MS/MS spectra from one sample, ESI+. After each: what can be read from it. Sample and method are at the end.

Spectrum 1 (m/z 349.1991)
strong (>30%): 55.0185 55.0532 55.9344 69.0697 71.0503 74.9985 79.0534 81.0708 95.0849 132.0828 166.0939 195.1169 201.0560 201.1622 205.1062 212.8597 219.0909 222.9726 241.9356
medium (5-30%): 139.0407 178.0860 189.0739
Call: Low-mass fragments fit 95.0849 C7H11+, 79.0534 C6H7+, 69.0697 C5H9+, 55.0185 C3H3O+. Eluted at 1.8 min.

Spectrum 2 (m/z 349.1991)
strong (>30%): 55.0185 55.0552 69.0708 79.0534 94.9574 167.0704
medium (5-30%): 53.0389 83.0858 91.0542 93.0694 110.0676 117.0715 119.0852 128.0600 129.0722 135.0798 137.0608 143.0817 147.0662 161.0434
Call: Low-mass fragments fit 119.0852 C9H11+, 93.0694 C7H9+, 91.0542 C7H7+, 83.0858 C6H11+, 79.0534 C6H7+, 55.0185 C3H3O+, 53.0389 C4H5+. Eluted at 1.8 min.

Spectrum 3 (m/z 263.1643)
strong (>30%): 55.0185 [C3H3O+]
medium (5-30%): 53.0393 [C4H5+] 55.0544 [C4H7+] 56.0208 63.0228 [C5H3+] 67.0552 68.9973 [C3HO2+ loss of C13H22O] 69.0678 70.9786 72.9360 77.0367 79.0558 116.0582 118.9206 129.0470 141.0686 149.0994 156.0799 190.0734
weak (<5%): 65.0383 119.0462
Call: Best ion formula, uncertain: C16H23O3+. Eluted at 1.8 min.

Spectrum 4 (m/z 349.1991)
strong (>30%): 55.0547 [C4H7+] 57.0331 [C3H5O+] 67.0534 [C5H7+] 69.0339 [C4H5O+] 71.0488 [C4H7O+] 81.0698 [C6H9+] 84.0897 93.0695 [C7H9+] 97.0633 [C4H10NaO+] 107.0860 [C8H11+] 109.1016 [C8H13+] 145.1011 [C11H13+] 147.0603 159.0983 159.1162 [C12H15+ loss of C6H15NaO5] 166.0058 187.0724 [C10H12NaO2+ loss of C8H18O3] 205.0866 226.1487 247.0594 253.1535 302.2157
Call: Best ion formula, uncertain: C18H30NaO5+. This spectrum alone may not be enough to confirm it. Eluted at 1.8 min.

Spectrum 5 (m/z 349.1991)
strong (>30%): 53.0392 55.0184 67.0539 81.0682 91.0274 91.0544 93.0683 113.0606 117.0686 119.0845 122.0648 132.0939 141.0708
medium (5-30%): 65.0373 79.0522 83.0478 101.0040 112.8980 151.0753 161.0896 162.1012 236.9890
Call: Low-mass fragments fit 91.0544 C7H7+, 67.0539 C5H7+, 55.0184 C3H3O+, 53.0392 C4H5+. Eluted at 1.8 min.

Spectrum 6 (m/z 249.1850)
strong (>30%): 55.0534 [C4H7+ loss of C12H18O2] 56.0209 77.0381 [C6H5+ loss of C10H20O2] 79.0541 [C6H7+ loss of C10H18O2] 81.0695 [C6H9+ loss of C10H16O2] 110.0713 136.8711
medium (5-30%): 53.0386 [C4H5+ loss of C12H20O2] 69.0325 [C4H5O+ loss of C12H20O] 72.9353 90.9050 91.0542 [C7H7+ loss of C9H18O2] 116.9399 178.0767 196.8692
weak (<5%): 77.0650 136.9037
Call: Best ion formula, uncertain: C16H25O2+. Eluted at 1.8 min.
Ranked candidates for C16H24O2 [M+H]+: CC(C)(C)c1ccc(OC2CCCCC2O)cc1 (10%) | not listed (90%)

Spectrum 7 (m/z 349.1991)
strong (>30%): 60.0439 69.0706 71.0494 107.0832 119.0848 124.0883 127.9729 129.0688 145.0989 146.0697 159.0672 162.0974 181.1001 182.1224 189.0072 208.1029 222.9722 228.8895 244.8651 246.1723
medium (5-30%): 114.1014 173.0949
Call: Low-mass fragments fit 119.0848 C9H11+, 71.0494 C4H7O+, 69.0706 C5H9+, 60.0439 C2H6NO+. Eluted at 1.8 min.

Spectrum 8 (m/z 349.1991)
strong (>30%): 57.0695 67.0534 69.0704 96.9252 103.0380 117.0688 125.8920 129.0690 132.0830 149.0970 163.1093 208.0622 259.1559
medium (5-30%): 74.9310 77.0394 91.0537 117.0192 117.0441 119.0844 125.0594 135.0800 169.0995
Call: Low-mass fragments fit 129.0690 C10H9+, 117.0441 C7H5N2+, 103.0380 C4H7O3+, 91.0537 C7H7+, 77.0394 C6H5+, 69.0704 C5H9+, 67.0534 C5H7+, 57.0695 C4H9+. Eluted at 1.8 min.

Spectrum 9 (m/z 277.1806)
strong (>30%): 55.0181 [C3H3O+]
medium (5-30%): 51.0229 [C4H3+] 55.0550 [C4H7+] 56.0479 65.0384 [C5H5+] 67.0551 [C5H7+] 77.0385 [C6H5+] 78.0409 79.0546 [C6H7+ loss of C11H18O3] 81.0685 83.0836 91.0543 [C7H7+ loss of C10H18O3] 95.0481 [C6H7O+ loss of C11H18O2] 151.8904
weak (<5%): 57.0225 57.0328 [C3H5O+] 109.0657 115.0530 152.0638 153.0659 159.0910 170.0276
Call: C17H25O3+; most likely C17H24O3 as [M+H]+. No structure assigned. Eluted at 1.8 min.

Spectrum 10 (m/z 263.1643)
strong (>30%): 55.0183 [C3H3O+]
medium (5-30%): 55.0545 [C4H7+] 57.0688 67.0168 [C4H3O+ loss of C12H20O2] 67.0543 [C5H7+ loss of C11H16O3] 77.0373 79.0532 83.0482 [C5H7O+ loss of C11H16O2] 91.0538 [C7H7+ loss of C9H16O3] 129.0687
weak (<5%): 100.9548 118.9211
Call: Best ion formula, uncertain: C16H23O3+. Eluted at 1.8 min.

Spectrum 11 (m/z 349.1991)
strong (>30%): 55.0545 [C4H7+] 67.0549 [C5H7+] 69.0704 [C5H9+] 73.0270 79.0533 [C6H7+] 81.0702 [C6H9+] 91.0475 95.0476 [C4H8NaO+] 107.0837 109.0624 [C5H10NaO+] 119.0876 131.0840 140.9697 197.1291 261.1502 288.1242
medium (5-30%): 95.0849 [C7H11+] 121.0989 140.9526 155.0860 [C12H11+ loss of C6H19NaO5] 174.1374 183.1152
Call: Best ion formula, uncertain: C18H30NaO5+. This spectrum alone may not be enough to confirm it. Eluted at 1.8 min.

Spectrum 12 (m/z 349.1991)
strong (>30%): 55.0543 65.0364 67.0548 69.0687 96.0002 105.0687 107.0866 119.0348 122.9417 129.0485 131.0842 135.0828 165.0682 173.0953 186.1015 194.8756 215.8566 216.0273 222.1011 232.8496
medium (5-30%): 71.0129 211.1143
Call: Low-mass fragments fit 71.0129 C3H3O2+, 67.0548 C5H7+, 55.0543 C4H7+. Eluted at 1.8 min.

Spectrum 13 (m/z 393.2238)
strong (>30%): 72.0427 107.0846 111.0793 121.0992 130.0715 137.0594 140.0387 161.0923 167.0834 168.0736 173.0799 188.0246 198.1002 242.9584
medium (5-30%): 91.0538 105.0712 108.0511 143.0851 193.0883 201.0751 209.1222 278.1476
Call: Low-mass fragments fit 143.0851 C11H11+, 107.0846 C8H11+, 91.0538 C7H7+. Eluted at 1.9 min.

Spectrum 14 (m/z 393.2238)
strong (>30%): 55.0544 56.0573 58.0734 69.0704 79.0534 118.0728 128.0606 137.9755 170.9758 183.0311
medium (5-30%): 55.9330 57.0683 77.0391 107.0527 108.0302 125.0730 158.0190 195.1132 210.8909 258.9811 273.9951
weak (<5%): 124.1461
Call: Low-mass fragments fit 79.0534 C6H7+, 77.0391 C6H5+, 69.0704 C5H9+, 55.0544 C4H7+. Eluted at 1.9 min.

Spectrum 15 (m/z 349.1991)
strong (>30%): 55.0171 [C3H3O+] 55.0547 [C4H7+] 69.0696 [C5H9+] 79.0536 [C6H7+] 81.0690 [C6H9+] 93.0692 [C7H9+] 101.0152 104.1065 142.0741 151.0720 163.1461 173.1069 177.0914 [C11H13O2+ loss of C9H16O3] 307.0443
medium (5-30%): 67.0524 82.0733 85.0645 [C5H9O+] 117.0691 [C9H9+] 123.0808 [C8H11O+] 206.9399 232.0676 236.1545 [C18H20+•]
Call: Best ion formula, uncertain: C20H29O5+. This spectrum alone may not be enough to confirm it. Eluted at 1.9 min.

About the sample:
Organism or sample type: Tunicata
MS platform: 6545 Q-TOF LC/MS
Preparation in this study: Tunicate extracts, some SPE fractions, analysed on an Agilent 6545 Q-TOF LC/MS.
Method: Agilent 6545 Q-TOF LC/MS
Material: tunicate
Study: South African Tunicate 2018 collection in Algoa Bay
